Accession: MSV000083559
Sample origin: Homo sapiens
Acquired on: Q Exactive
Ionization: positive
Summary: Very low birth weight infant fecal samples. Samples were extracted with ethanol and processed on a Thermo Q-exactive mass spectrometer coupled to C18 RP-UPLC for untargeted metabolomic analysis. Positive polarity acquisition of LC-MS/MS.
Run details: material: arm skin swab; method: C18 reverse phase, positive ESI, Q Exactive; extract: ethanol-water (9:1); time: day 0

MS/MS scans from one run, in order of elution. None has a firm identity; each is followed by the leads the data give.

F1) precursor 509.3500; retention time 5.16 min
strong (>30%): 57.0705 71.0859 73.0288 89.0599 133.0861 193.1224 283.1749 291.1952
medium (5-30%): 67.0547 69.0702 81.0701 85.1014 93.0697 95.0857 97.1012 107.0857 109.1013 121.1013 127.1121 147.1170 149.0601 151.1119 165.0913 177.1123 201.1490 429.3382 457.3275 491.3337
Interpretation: By mass alone: 151.1119 C10H15O+, 147.1170 C11H15+, 133.0861 C6H13O3+, 127.1121 C8H15O+, 121.1013 C9H13+, 109.1013 C8H13+, 107.0857 C8H11+, 97.1012 C7H13+, 95.0857 C7H11+, 93.0697 C7H9+, 89.0599 C4H9O2+, 85.1014 C6H13+, 81.0701 C6H9+, 73.0288 C3H5O2+, 71.0859 C5H11+, 69.0702 C5H9+, 67.0547 C5H7+, 57.0705 C4H9+. Often a marker: 133.0861 (polyethylene glycol unit), 89.0599 (polyethylene glycol unit); isomers are possible. Tentative formulas, best first: C29H49O7+ (score 0.23, explains 100%). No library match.

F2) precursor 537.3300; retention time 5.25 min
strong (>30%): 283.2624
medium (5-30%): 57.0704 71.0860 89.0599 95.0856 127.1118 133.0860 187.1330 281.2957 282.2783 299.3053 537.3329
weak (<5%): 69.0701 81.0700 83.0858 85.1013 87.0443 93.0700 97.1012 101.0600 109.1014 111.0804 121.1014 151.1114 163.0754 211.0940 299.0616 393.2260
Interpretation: By mass alone: 133.0860 C6H13O3+, 95.0856 C7H11+, 89.0599 C4H9O2+, 71.0860 C5H11+, 57.0704 C4H9+. No confident formula. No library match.

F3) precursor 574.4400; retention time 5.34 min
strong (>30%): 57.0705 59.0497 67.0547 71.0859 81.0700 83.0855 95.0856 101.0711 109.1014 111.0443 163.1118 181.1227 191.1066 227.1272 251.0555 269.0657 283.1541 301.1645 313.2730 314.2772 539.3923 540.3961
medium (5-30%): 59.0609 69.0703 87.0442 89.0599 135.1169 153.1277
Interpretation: By mass alone: 153.1277 C10H17O+, 135.1169 C10H15+, 111.0443 C6H7O2+, 109.1014 C8H13+, 101.0711 C4H9N2O+, 95.0856 C7H11+, 89.0599 C4H9O2+, 87.0442 C4H7O2+, 83.0855 C6H11+, 81.0700 C6H9+, 71.0859 C5H11+, 69.0703 C5H9+, 67.0547 C5H7+, 59.0609 C2H7N2+, 59.0497 C3H7O+, 57.0705 C4H9+. Often a marker: 89.0599 (polyethylene glycol unit); isomers are possible. No confident formula. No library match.

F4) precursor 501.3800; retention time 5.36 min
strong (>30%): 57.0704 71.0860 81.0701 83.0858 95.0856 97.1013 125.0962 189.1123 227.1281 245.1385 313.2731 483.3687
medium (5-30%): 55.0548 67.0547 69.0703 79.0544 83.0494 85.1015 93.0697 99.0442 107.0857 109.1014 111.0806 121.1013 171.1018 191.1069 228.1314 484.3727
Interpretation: Ion formula probably C28H53O7+.
Peak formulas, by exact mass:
483.3687: C28H51O6+ loss of H2O
313.2731: C19H37O3+ loss of C9H16O4
245.1385: C12H21O5+
227.1281: C12H19O4+
191.1069: C12H15O2+
189.1123: C9H17O4+
171.1018: C9H15O3+
121.1013: C9H13+
111.0806: C7H11O+
109.1014: C8H13+
107.0857: C8H11+
99.0442: C5H7O2+
97.1013: C7H13+
95.0856: C7H11+
93.0697: C7H9+
85.1015: C6H13+
83.0858: C6H11+
83.0494: C5H7O+
81.0701: C6H9+
79.0544: C6H7+
71.0860: C5H11+
69.0703: C5H9+
67.0547: C5H7+
57.0704: C4H9+
55.0548: C4H7+

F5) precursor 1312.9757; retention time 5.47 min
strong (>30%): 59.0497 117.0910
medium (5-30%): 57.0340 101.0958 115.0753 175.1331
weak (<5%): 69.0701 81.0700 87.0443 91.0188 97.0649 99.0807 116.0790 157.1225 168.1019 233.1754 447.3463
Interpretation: By mass alone: 59.0497 C3H7O+, 57.0340 C3H5O+. No confident formula. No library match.

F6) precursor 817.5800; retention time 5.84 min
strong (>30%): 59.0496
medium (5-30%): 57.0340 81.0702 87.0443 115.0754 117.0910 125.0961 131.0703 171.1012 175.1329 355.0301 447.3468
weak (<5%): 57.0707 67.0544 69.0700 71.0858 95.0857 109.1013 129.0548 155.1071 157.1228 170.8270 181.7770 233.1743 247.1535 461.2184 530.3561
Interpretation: Ion formula probably C48H81O10+. (p = 0.58).
Peak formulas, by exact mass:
461.2184: C25H33O8+
447.3468: C28H47O4+
247.1535: C12H23O5+
175.1329: C9H19O3+
171.1012: C9H15O3+
157.1228: C9H17O2+
131.0703: C6H11O3+
117.0910: C6H13O2+
115.0754: C6H11O2+
109.1013: C8H13+
95.0857: C7H11+
87.0443: C4H7O2+
81.0702: C6H9+
71.0858: C5H11+
59.0496: C3H7O+
57.0340: C3H5O+

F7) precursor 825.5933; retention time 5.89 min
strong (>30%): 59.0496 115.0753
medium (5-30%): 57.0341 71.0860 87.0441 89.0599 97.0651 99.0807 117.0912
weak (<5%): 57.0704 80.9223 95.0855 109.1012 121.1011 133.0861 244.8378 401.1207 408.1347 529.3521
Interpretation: By mass alone: 117.0912 C6H13O2+, 99.0807 C6H11O+, 97.0651 C6H9O+, 89.0599 C4H9O2+, 87.0441 C4H7O2+, 71.0860 C5H11+, 59.0496 C3H7O+, 57.0341 C3H5O+. No confident formula. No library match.
